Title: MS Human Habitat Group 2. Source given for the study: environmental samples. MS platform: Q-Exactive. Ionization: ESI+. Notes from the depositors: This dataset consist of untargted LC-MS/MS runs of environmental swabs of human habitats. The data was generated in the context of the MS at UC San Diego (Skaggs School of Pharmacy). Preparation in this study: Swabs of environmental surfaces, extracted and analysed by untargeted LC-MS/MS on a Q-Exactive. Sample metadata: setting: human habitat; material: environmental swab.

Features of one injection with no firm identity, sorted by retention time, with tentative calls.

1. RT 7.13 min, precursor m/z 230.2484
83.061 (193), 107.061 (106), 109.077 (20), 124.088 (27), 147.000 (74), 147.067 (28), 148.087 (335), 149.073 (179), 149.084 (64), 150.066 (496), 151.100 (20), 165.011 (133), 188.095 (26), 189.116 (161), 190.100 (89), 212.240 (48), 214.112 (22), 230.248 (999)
Tentative composition C14H32NO+. This scan alone may not settle the call. Much of the strong signal is not assigned to this ion.

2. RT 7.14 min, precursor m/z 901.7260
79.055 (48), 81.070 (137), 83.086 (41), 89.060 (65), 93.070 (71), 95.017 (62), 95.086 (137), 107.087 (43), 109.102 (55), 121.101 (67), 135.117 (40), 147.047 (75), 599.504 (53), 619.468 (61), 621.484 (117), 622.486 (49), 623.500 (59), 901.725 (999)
Tentative composition C57H98NaO6+.
Fragment ions: 901.725 = C57H98NaO6+ (precursor); 623.500 = C39H68NaO4+; 621.484 = C39H66NaO4+; 135.117 = C10H15+; 121.101 = C9H13+; 109.102 = C8H13+; 95.086 = C7H11+; 93.070 = C7H9+; 83.086 = C6H11+; 81.070 = C6H9+; 79.055 = C6H7+

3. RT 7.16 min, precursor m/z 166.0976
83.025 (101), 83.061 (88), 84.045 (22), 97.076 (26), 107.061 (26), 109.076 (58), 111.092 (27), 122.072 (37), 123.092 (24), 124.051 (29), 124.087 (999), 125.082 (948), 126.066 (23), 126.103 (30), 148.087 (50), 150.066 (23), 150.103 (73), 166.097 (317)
Ion C8H12N3O+, likely [M+H]+ of C8H11N3O; structure open. Estimated probability 0.87.
Possible structures for C8H11N3O [M+H]+ (probability): N-(2,5-dimethylpyrimidin-4-yl)acetamide, CC(=O)Nc1nc(C)ncc1C (in silico): 9%; CC(=O)Nc1cnc(C)nc1C (in silico): 4%; CC(=O)Nc1nc(C)cnc1C (in silico): 4%; something else: 83%
Fragment ions: 166.097 = C8H12N3O+ (precursor); 148.087 = C8H10N3+ loss of H2O; 124.087 = C6H10N3+ loss of C2H2O; 109.076 = C6H9N2+ loss of C2H3NO; 83.061 = C4H7N2+ loss of C4H5NO; 83.025 = C3H3N2O+ loss of C5H9N
